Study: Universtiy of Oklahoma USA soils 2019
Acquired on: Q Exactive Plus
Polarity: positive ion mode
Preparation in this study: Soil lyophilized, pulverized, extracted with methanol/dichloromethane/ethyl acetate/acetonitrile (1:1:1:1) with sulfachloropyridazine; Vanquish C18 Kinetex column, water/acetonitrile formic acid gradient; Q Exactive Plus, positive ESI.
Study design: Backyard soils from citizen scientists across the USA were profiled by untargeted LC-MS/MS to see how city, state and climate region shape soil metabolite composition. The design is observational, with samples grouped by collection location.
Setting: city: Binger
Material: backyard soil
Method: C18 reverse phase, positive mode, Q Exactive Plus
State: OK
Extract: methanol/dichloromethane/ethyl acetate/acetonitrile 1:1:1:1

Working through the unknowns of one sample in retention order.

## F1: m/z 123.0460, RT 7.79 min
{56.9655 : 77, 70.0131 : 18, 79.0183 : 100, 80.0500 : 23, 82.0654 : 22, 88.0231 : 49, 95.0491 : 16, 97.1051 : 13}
Small ions: 79.0183 C5H3O+.

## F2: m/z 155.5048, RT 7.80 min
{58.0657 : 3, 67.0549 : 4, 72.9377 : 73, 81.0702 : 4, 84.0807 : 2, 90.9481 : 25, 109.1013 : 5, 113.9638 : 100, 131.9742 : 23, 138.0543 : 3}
Likely inorganic or metal-containing ion. Confidence 0.80.

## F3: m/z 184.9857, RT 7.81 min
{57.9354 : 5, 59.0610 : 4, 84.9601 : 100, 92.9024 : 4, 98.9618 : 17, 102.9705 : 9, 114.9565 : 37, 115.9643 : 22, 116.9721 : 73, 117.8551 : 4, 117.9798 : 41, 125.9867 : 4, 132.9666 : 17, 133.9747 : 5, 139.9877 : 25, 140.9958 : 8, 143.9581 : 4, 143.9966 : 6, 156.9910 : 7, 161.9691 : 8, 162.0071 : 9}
Likely inorganic or metal-containing ion. Confidence 0.80.

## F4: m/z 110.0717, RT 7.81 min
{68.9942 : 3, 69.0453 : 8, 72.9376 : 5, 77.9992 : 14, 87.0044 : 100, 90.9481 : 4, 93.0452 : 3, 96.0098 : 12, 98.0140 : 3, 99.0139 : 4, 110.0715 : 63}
C5H8N3+; most likely C5H7N3 as [M+H]+. No structure assigned. Much of the strong signal is not assigned to this ion.

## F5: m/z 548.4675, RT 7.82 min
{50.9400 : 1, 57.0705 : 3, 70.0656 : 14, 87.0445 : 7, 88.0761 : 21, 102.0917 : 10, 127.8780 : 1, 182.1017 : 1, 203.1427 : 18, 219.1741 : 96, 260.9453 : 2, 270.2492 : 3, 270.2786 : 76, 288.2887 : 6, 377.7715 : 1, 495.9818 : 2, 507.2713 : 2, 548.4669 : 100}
Candidate ion formulas, none certain: C34H62NO4+, score 0.87. Under C34H62NO4+: fragment formulas: 288.2887 C17H38NO2+, 270.2786 C17H36NO+, 219.1741 C15H23O+, 203.1427 C14H19O+, 87.0445 C4H7O2+.

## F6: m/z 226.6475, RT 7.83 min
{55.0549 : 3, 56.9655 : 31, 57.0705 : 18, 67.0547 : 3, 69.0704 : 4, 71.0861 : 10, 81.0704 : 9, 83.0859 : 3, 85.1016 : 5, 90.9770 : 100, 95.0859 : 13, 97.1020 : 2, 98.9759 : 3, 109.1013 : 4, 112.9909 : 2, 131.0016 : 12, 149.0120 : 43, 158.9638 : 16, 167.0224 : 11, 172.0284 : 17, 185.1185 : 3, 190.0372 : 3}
No confident match or formula.

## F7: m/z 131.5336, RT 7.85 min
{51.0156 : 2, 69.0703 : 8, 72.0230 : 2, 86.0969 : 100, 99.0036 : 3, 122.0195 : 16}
Unknown.

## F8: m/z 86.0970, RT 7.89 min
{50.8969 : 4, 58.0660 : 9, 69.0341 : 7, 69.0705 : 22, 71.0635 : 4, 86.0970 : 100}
C5H12N+; most likely C5H11N as [M+H]+. No structure assigned. Confidence 0.88.
Peaks: 86.0970 C5H12N+ (precursor); 69.0705 C5H9+ loss of NH3; 58.0660 C3H8N+ loss of C2H4
Ranked candidates for C5H11N [M+H]+: Piperidine, C1CCNCC1, p=40%; 3-methylbutan-1-imine, CC(C)CC=N, p=10%; 2-methylbutan-1-imine, CCC(C)C=N, p=4%; other, p=46%

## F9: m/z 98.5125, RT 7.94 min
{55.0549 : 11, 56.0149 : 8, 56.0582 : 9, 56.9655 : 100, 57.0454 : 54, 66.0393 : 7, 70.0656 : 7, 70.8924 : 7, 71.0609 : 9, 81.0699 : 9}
No annotation.

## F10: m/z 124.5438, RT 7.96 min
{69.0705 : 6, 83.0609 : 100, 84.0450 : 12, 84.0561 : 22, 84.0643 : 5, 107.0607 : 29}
Unassigned.

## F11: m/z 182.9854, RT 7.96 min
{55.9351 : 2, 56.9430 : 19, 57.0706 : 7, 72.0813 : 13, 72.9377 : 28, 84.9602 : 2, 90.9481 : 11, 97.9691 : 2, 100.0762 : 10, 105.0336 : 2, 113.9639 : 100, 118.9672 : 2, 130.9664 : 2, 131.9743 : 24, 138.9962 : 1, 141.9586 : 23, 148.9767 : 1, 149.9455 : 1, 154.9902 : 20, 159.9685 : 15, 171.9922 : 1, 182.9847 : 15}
Likely inorganic or metal-containing ion. Confidence 0.80.

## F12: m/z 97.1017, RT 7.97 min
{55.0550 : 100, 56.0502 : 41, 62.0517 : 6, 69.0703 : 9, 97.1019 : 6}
The ion is C7H13+. This scan alone may not settle the call. Confidence 0.96.
Peaks: 97.1019 C7H13+ (precursor); 69.0703 C5H9+ loss of C2H4; 55.0550 C4H7+ loss of C3H6

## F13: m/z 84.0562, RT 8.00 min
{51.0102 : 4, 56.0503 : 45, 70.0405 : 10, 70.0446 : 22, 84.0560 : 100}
Ion formula probably C3H6N3+. This scan alone may not settle the call.

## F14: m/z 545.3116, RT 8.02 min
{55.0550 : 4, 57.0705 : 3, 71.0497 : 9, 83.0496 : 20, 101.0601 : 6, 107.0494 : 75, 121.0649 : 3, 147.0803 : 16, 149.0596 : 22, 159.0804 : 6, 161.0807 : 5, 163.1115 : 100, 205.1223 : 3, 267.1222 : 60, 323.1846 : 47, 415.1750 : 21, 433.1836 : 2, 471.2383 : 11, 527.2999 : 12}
[M+H]+ of C31H44O8, probably CC(C)(C)c1cc(CCC(=O)OCC(CO)(CO)COC(=O)CCc2ccc(O)c(C(C)(C)C)c2)ccc1O. Confidence 0.72.
Peaks: 527.2999 C31H43O7+ loss of H2O; 471.2383 C27H35O7+ loss of C4H10O; 415.1750 C23H27O7+ loss of C8H18O; 323.1846 C18H27O5+; 267.1222 C14H19O5+; 163.1115 C11H15O+; 161.0807 C7H13O4+; 159.0804 C11H11O+; 149.0596 C9H9O2+; 147.0803 C10H11O+; 107.0494 C7H7O+ hydroxybenzyl; 101.0601 C5H9O2+; 83.0496 C5H7O+; 71.0497 C4H7O+
Ranked candidates for C31H44O8 [M+H]+: CC(C)(C)c1cc(CCC(=O)OCC(CO)(CO)COC(=O)CCc2ccc(O)c(C(C)(C)C)c2)ccc1O, p=72%; other, p=28%

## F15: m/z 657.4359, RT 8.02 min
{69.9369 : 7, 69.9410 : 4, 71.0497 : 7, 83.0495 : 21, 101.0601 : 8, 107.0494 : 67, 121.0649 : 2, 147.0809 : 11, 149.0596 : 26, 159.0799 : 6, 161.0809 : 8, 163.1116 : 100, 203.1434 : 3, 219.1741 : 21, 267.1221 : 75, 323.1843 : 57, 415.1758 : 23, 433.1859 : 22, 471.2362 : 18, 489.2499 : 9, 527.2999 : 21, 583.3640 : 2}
[M+H]+ of C39H60O8, probably CC(C)(C)c1cc(CCC(=O)OCC(CO)(CO)COC(=O)CCc2cc(C(C)(C)C)c(O)c(C(C)(C)C)c2)cc(C(C)(C)C)c1O. Class: Benzene and substituted derivatives. Confidence 0.72.
Peaks: 527.2999 C31H43O7+ loss of C8H18O; 489.2499 C27H37O8+ loss of C12H24; 471.2362 C27H35O7+ loss of C12H26O; 433.1859 C23H29O8+; 415.1758 C23H27O7+; 323.1843 C18H27O5+; 267.1221 C14H19O5+; 219.1741 C15H23O+; 163.1116 C11H15O+; 161.0809 C7H13O4+; 159.0799 C11H11O+; 149.0596 C9H9O2+; 147.0809 C10H11O+; 107.0494 C7H7O+ hydroxybenzyl; 101.0601 C5H9O2+; 83.0495 C5H7O+; 71.0497 C4H7O+
Ranked candidates for C39H60O8 [M+H]+: CC(C)(C)c1cc(CCC(=O)OCC(CO)(CO)COC(=O)CCc2cc(C(C)(C)C)c(O)c(C(C)(C)C)c2)cc(C(C)(C)C)c1O, p=72%; other, p=28%
